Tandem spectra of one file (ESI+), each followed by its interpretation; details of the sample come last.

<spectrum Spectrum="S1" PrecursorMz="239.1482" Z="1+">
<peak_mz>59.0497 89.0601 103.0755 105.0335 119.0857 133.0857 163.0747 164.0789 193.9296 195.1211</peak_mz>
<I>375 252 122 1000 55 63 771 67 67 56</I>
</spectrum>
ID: Tentatively pentaethylene glycol, OCCOCCOCCOCCOCCO (C10H22O6, [M+H]+). RT 141 s.
Structure candidates for C10H22O6 [M+H]+, most likely first: pentaethylene glycol, OCCOCCOCCOCCOCCO 0.52 | none of these 0.48
Peaks: 133.0857 C6H13O3+ | 119.0857 C9H11+ | 105.0335 C7H5O+ | 103.0755 C5H11O2+ | 89.0601 C4H9O2+ | 59.0497 C3H7O+

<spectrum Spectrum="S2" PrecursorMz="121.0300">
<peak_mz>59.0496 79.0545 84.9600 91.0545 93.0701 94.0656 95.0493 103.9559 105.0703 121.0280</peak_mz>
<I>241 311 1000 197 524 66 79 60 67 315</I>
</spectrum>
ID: Tentative composition C7H5O2+. Much of the strong signal is not assigned to this ion. RT 134 s.

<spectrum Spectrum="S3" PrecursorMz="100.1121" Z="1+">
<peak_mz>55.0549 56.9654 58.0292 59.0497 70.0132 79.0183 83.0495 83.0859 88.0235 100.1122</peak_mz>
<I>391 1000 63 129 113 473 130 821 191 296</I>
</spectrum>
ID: Ion formula C6H14N+; adduct and structure open. RT 87 s.

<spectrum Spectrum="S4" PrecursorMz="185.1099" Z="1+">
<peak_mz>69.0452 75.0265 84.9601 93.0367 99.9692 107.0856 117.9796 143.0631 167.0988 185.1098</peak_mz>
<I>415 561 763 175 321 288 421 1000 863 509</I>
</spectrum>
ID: Neutral losses: H2O to 167.0988, C3H6 to 143.0631. Low-mass fragments fit 107.0856 C8H11+, 69.0452 C3H5N2+. RT 97 s.

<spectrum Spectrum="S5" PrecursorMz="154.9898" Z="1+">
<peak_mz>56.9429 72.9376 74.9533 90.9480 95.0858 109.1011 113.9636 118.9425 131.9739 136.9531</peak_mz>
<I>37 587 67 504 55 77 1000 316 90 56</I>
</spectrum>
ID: Reads as inorganic or metal-containing ion. RT 65 s.

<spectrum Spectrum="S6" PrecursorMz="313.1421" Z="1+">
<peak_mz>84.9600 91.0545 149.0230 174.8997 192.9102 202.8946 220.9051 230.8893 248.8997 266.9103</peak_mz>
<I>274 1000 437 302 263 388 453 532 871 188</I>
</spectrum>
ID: [M+H]+ of C19H20O4: Benzyl butyl phthalate, CCCCOC(=O)c1ccccc1C(=O)OCc1ccccc1, or an isomer much like it. Much of the strong signal is not assigned to this ion. RT 69 s.

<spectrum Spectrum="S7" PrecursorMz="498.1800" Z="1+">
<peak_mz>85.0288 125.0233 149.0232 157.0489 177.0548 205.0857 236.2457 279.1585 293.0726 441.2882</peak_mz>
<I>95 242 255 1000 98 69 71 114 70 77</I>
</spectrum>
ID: Tentative composition C19H32NO14+. RT 126 s.
Structure candidates for C19H28O14 [M+NH4]+, most likely first: alpha-Kdo-(2->8)-alpha-Kdo-OAll II(1),I(7)-lactone, C=CCOC1(C(=O)O)CC(O)C(O)C(C2COC3(CC(O)C(O)C(C(O)CO)O3)C(=O)O2)O1 0.16 | none of these 0.84
Peaks: 293.0726 C7H17O12+ | 279.1585 C16H23O4+ | 205.0857 C12H13O3+ | 177.0548 C10H9O3+ | 157.0489 C7H9O4+ | 149.0232 C8H5O3+ | 125.0233 C6H5O3+ | 85.0288 C4H5O2+

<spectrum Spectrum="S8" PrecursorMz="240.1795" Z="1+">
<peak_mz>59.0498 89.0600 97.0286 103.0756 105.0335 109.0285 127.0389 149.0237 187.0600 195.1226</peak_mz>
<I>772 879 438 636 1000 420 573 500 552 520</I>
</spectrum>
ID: Ion formula C10H26NO5+; adduct and structure open. RT 95 s.

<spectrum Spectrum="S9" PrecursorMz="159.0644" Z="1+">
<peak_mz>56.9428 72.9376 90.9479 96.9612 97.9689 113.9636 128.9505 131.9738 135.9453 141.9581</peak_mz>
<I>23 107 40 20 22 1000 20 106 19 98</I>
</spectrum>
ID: C7H11O4+; most likely C7H10O4 as [M+H]+. No structure assigned. Much of the strong signal is not assigned to this ion. RT 31 s.

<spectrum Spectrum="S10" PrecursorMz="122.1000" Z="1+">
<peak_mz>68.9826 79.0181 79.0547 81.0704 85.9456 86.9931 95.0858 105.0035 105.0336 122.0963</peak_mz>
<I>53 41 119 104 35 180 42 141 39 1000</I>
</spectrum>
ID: No confident match or formula. RT 62 s.

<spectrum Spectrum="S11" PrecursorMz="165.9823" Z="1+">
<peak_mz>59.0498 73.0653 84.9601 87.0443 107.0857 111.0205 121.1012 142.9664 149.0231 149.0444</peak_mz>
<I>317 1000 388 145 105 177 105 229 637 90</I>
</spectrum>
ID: Reads as inorganic or metal-containing ion. RT 12 s.

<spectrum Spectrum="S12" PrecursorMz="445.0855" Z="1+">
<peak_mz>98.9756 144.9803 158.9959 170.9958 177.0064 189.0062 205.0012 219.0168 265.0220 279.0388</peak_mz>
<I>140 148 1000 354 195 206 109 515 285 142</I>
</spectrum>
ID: Neutral losses: C6H12O6 to 265.0220. RT 88 s.

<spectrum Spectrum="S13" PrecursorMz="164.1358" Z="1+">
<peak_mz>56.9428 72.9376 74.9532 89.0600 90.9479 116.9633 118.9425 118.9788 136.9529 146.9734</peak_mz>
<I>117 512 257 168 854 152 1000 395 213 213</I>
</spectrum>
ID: Tentative composition C8H19O3+. The selected precursor is its M+1 isotope peak. RT 108 s.

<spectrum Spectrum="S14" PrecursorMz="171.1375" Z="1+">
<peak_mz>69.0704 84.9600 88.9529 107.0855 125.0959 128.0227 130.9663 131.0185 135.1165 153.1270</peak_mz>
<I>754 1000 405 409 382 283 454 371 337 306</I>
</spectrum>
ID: C10H19O2+; most likely C10H18O2 as [M+H]+. No structure assigned. RT 83 s.

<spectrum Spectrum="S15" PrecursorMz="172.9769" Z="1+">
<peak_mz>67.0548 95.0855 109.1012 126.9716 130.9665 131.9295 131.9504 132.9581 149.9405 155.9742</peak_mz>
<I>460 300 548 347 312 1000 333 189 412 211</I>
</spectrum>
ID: Reads as inorganic or metal-containing ion. RT 141 s.

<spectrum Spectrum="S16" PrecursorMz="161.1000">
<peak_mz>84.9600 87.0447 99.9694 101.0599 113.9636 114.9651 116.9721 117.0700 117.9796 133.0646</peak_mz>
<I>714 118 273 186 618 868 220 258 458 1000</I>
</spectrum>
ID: Unknown. RT 139 s.

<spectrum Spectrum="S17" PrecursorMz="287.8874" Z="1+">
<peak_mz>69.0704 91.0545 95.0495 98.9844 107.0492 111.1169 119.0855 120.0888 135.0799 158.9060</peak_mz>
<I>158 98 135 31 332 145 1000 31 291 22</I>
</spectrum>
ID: Low-mass fragments fit 69.0704 C5H9+. RT 129 s.

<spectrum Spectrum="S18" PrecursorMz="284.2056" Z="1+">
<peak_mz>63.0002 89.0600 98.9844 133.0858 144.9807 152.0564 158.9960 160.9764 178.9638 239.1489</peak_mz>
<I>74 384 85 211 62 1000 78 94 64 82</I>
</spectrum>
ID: Ion formula C12H30NO6+; adduct and structure open. This scan alone may not settle the call. RT 97 s.

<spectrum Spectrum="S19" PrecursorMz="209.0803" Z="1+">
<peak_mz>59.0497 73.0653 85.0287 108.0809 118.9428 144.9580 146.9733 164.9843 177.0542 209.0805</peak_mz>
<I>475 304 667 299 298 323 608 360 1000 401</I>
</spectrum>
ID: Tentative composition C11H13O4+. May be an in-source fragment. RT 98 s.

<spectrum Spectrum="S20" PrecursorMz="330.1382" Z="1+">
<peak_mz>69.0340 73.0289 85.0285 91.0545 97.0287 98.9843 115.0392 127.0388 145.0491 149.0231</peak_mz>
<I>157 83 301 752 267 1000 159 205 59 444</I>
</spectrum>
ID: Tentative composition C11H24NO10+. RT 94 s.
Structure candidates for C11H20O10 [M+NH4]+, most likely first: Vicianose, OC1COC(OCC2OC(O)C(O)C(O)C2O)C(O)C1O 0.12 | beta-Gal-(1->3)-Ara, OCC1OC(OC2C(O)COC(O)C2O)C(O)C(O)C1O 0.06 | 2-O-b-Galactopyranosyl-xylose, OCC1OC(OC2C(O)OCC(O)C2O)C(O)C(O)C1O 0.05 | sambubiose, OCC1OC(O)C(OC2OCC(O)C(O)C2O)C(O)C1O 0.05 | Galactose-beta-1,4-xylose, OCC1OC(OC2COC(O)C(O)C2O)C(O)C(O)C1O 0.04 | none of these 0.68
Peaks: 149.0231 C8H5O3+ | 145.0491 C6H9O4+ | 127.0388 C6H7O3+ | 115.0392 C5H7O3+ | 97.0287 C5H5O2+ | 91.0545 C7H7+ | 85.0285 C4H5O2+ | 73.0289 C3H5O2+ | 69.0340 C4H5O+

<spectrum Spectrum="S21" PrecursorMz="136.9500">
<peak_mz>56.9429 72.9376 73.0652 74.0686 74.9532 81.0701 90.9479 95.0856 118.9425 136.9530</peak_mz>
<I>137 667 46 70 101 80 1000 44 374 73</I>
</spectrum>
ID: Reads as inorganic or metal-containing ion. RT 22 s.

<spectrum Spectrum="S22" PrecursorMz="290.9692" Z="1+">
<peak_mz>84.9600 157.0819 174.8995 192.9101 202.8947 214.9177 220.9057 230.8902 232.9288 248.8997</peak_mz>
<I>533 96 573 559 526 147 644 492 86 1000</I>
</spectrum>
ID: Reads as inorganic or metal-containing ion. RT 81 s.

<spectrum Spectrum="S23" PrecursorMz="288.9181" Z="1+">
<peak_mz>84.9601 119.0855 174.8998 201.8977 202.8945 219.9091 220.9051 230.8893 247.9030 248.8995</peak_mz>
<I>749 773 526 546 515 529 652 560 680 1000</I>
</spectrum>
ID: Reads as inorganic or metal-containing ion. RT 75 s.

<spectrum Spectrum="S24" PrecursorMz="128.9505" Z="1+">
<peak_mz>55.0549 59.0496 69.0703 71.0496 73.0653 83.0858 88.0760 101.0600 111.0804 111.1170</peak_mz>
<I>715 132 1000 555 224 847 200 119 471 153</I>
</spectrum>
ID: No confident match or formula. RT 59 s.

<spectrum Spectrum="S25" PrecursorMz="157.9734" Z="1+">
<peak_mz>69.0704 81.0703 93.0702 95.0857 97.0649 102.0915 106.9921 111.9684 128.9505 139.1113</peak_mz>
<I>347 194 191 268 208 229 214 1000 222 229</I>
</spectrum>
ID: Reads as inorganic or metal-containing ion. RT 40 s.

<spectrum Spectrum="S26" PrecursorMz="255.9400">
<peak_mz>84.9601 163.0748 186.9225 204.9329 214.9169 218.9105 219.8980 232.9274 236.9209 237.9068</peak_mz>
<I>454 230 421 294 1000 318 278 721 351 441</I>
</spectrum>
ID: Reads as inorganic or metal-containing ion. RT 79 s.

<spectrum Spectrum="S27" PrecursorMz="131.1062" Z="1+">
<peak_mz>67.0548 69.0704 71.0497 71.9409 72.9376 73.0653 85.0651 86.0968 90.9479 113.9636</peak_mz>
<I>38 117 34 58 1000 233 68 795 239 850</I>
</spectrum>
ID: Low-mass fragments fit 86.0968 C5H12N+, 85.0651 C5H9O+, 73.0653 C4H9O+, 69.0704 C5H9+. Possible markers: 86.0968 (leucine or isoleucine immonium). RT 92 s.

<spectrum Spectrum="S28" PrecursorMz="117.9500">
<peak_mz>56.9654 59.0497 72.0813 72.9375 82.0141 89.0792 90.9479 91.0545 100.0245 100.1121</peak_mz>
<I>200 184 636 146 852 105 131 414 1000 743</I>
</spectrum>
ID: Not annotated. RT 83 s.

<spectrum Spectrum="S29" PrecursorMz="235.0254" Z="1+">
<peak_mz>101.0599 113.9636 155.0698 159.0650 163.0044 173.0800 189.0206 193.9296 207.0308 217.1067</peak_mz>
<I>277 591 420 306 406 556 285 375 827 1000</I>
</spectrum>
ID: Reads as iron adduct ion (FeC7H15O5+). RT 141 s.

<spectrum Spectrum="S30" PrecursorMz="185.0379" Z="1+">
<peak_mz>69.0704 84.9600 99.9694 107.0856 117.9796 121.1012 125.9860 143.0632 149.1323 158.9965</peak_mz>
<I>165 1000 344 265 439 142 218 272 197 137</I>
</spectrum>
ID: Low-mass fragments fit 69.0704 C5H9+. RT 88 s.

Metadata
The study covers: Bacteria, Fungi
Acquired on: Q Exactive Plus
This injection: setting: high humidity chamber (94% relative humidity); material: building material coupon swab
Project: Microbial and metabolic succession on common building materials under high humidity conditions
